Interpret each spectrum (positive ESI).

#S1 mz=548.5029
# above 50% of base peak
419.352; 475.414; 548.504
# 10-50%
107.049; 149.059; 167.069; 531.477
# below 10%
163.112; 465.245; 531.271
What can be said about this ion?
Likely Irganox 1076, CCCCCCCCCCCCCCCCCCOC(=O)CCc1cc(C(C)(C)C)c(O)c(C(C)(C)C)c1 or a close isomer (C35H62O3, [M+NH4]+). Observed at 758 s.
Peak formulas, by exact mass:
  107.049 C7H7O+
  149.059 C9H9O2+
  163.112 C11H15O+
  419.352 C27H47O3+ (loss of C8H19N)
  475.414 C31H55O3+ (loss of C4H11N)
  531.477 C35H63O3+ (loss of NH3)
  548.504 C35H66NO3+ (precursor)
Chance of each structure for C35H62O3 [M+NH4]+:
  Irganox 1076, CCCCCCCCCCCCCCCCCCOC(=O)CCc1cc(C(C)(C)C)c(O)c(C(C)(C)C)c1, p=45%
  octadecyl 3-(2,3-ditert-butyl-4-hydroxyphenyl)propanoate, CCCCCCCCCCCCCCCCCCOC(=O)CCc1ccc(O)c(C(C)(C)C)c1C(C)(C)C, p=3%
  something else, p=52%

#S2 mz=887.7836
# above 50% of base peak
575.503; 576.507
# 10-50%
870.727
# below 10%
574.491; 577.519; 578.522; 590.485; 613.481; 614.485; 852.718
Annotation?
Best ion formula, uncertain: C56H104NO6+. What was isolated is the M+1 isotope of that ion. Observed at 580 s.

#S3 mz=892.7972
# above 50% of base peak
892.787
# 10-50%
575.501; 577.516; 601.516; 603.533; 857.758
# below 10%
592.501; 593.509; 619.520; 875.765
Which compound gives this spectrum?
Tentatively CCCCCC=CCC=CCCCCCCCC(=O)OCC(CO)OC(=O)CCCCCC(CCCCCCCCCCC)OC(=O)CCCCCCCCCCCCCCC or a related isomer (C55H102O7, [M+NH4]+). This scan alone may not settle the call. Observed at 565 s.
Peak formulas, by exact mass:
  575.501 C37H67O4+
  603.533 C39H71O4+
  619.520 C38H69NO5+•
  857.758 C55H101O6+ (loss of H2O + NH3)
  892.787 C55H106NO7+ (precursor)

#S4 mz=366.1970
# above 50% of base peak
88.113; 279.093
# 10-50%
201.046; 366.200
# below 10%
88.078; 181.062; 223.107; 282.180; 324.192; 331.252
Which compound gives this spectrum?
Ranked ion formulas (unconfirmed): C25H24N3+ (54% of fragment height). If C25H24N3+: assigned ions: 279.093 C20H11N2+, 88.113 C5H14N+. Observed at 783 s.

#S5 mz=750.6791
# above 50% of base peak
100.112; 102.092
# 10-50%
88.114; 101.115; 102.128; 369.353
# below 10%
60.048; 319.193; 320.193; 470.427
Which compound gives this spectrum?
Small ions: 102.128 C6H16N+, 102.092 C5H12NO+, 100.112 C6H14N+. Observed at 638 s.

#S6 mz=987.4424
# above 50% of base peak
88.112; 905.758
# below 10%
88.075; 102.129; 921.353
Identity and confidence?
Small ions: 88.112 C5H14N+, 88.075 C4H10NO+. Observed at 624 s.

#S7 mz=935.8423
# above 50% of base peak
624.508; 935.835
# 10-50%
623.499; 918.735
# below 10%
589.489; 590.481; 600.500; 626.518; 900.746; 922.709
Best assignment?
Best ion formula, uncertain: C57H111N2O7+. Another ion of the same compound would help confirm this. Observed at 573 s.
Peak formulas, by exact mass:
  623.499 C36H67N2O6+
  624.508 C36H68N2O6+•
  935.835 C57H111N2O7+ (precursor)

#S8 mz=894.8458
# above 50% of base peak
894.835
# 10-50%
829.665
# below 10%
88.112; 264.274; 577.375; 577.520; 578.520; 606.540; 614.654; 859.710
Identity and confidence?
Best ion formula, uncertain: C56H112NO6+. This scan alone may not settle the call. Observed at 631 s.

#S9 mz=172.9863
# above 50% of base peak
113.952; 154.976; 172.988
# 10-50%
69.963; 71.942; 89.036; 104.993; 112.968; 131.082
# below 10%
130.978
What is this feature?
Reads as inorganic or metal-containing ion. Observed at 709 s.

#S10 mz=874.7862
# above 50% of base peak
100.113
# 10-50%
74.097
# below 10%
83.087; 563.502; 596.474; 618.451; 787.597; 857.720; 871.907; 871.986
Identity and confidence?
Best ion formula, uncertain: C55H104NO6+. This scan alone may not settle the call. Observed at 588 s.
Peak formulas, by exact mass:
  563.502 C36H67O4+

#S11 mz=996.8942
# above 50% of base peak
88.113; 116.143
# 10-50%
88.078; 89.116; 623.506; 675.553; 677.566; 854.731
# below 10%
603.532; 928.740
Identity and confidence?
Best ion formula, uncertain: C64H118NO6+. Observed at 614 s.
Peak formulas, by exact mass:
  603.532 C39H71O4+
  675.553 C42H75O6+

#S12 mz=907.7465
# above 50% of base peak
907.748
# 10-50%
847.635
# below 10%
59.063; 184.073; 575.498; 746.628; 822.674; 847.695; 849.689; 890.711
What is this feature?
Best ion formula, uncertain: C57H99N2O6+. Another ion of the same compound would help confirm this. Observed at 582 s.

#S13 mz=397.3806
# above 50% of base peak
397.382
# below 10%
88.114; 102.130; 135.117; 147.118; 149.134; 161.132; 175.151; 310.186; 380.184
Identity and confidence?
Best ion formula, uncertain: C29H49+. This scan alone may not settle the call. Observed at 669 s.

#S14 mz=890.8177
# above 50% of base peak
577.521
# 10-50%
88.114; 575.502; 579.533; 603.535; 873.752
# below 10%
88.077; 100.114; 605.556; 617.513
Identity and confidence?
The ion is C56H108NO6+. This scan alone may not settle the call. Observed at 605 s.
Peak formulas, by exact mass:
  575.502 C37H67O4+
  577.521 C37H69O4+
  579.533 C37H71O4+
  603.535 C39H71O4+

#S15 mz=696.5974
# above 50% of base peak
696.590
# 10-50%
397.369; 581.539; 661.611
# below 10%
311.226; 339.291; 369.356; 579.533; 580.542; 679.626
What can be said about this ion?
Best ion formula, uncertain: C45H78NO4+. Observed at 554 s.
Peak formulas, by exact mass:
  339.291 C21H39O3+
  397.369 C25H49O3+
  579.533 C37H71O4+ (loss of C8H7N)
  696.590 C45H78NO4+ (precursor)

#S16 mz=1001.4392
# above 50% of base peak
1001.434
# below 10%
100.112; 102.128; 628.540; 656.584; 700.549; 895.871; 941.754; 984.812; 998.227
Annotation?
Small ions: 102.128 C6H16N+, 100.112 C6H14N+. Observed at 624 s.

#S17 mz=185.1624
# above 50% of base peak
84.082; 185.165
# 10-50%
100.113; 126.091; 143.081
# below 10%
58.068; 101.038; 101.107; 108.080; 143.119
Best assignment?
Unknown. Observed at 694 s.

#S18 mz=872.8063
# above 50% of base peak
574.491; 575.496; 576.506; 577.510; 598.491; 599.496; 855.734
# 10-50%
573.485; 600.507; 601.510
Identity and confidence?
Best ion formula, uncertain: C56H106NO5+. Another ion of the same compound would help confirm this. Observed at 597 s.

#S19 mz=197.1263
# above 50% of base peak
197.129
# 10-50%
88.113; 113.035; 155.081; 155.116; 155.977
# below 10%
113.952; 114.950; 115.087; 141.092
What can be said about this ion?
Ion C10H17N2O2+, likely [M+H]+ of C10H16N2O2; structure open. Observed at 814 s.
Peak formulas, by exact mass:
  113.035 C4H5N2O2+ (loss of C6H12)
  115.087 C5H11N2O+ (loss of C5H6O)
  141.092 C8H13O2+ (loss of C2H4N2)
  155.081 C7H11N2O2+ (loss of C3H6)
  197.129 C10H17N2O2+ (precursor)

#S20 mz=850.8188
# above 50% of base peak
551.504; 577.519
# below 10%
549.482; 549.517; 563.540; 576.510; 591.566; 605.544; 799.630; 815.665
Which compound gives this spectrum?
Best ion formula, uncertain: C54H108NO5+. Observed at 659 s.

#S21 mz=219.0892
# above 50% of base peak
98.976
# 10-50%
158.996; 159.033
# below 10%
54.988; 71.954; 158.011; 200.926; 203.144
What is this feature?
Reads as metal adduct ion. Observed at 842 s.

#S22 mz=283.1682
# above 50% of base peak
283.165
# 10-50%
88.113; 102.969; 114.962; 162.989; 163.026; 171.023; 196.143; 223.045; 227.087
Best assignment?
No annotation. Observed at 822 s.

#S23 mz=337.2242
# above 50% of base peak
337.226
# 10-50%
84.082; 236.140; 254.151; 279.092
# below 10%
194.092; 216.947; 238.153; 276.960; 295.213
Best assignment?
Mass differences fit C2H2O to 295.213. Observed at 856 s.

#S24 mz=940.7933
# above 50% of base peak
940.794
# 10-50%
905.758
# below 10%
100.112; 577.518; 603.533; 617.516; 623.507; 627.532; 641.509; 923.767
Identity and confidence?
Best ion formula, uncertain: C59H106NO7+. Observed at 563 s.
Peak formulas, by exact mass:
  577.518 C37H69O4+
  603.533 C39H71O4+
  617.516 C39H69O5+
  623.507 C41H67O4+
  905.758 C59H101O6+ (loss of H2O + NH3)
  923.767 C59H103O7+ (loss of NH3)
  940.794 C59H106NO7+ (precursor)

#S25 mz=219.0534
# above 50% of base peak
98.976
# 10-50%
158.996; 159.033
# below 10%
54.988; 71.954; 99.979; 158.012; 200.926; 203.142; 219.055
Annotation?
Reads as metal adduct ion. Observed at 685 s.

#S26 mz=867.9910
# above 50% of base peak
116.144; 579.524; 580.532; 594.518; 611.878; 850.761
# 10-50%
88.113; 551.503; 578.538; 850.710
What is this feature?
Small ions: 116.144 C7H18N+. Observed at 597 s.

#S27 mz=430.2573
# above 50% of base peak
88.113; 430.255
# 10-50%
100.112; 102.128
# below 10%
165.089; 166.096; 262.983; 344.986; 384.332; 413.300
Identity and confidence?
Small ions: 102.128 C6H16N+, 100.112 C6H14N+, 88.113 C5H14N+. Observed at 762 s.

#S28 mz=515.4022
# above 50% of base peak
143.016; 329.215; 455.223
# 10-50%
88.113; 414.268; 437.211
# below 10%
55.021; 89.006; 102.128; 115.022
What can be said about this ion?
Small ions: 102.128 C6H16N+, 88.113 C5H14N+. Observed at 719 s.

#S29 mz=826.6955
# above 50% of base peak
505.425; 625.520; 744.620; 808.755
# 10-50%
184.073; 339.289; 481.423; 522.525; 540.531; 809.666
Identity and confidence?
Best ion formula, uncertain: C52H92NO6+. This scan alone may not settle the call. Observed at 567 s.
Peak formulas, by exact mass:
  184.073 C9H12O4+•
  339.289 C21H39O3+
  481.423 C30H57O4+
  505.425 C32H57O4+
  522.525 C34H68NO2+
  625.520 C41H69O4+
  809.666 C52H89O6+ (loss of NH3)

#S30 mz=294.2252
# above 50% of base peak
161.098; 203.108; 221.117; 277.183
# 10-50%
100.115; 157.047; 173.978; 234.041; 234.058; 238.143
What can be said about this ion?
Unassigned. Observed at 581 s.

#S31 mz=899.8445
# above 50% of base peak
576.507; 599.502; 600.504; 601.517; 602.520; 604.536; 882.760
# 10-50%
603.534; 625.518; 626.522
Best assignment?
Best ion formula, uncertain: C59H111O5+. Another ion of the same compound would help confirm this. Much of the strong signal is not assigned to this ion. Observed at 613 s.

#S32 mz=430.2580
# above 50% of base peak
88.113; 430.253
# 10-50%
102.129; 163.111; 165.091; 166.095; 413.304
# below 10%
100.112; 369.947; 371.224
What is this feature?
Small ions: 102.129 C6H16N+, 100.112 C6H14N+. Observed at 713 s.

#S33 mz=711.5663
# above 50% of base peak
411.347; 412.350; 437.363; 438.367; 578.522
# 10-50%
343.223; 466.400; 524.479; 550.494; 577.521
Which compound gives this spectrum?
Best ion formula, uncertain: C47H76NaO3+. Another ion of the same compound would help confirm this. Observed at 549 s.

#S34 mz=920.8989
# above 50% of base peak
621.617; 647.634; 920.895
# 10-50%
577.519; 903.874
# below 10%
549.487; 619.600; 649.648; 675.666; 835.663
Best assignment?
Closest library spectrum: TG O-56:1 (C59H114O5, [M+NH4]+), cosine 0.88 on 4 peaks; too weak to name it. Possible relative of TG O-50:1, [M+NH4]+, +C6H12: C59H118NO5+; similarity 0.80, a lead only. Mass differences fit NH3 to 903.874. Observed at 698 s.

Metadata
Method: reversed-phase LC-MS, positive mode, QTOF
Run type: pooled QC
Dataset: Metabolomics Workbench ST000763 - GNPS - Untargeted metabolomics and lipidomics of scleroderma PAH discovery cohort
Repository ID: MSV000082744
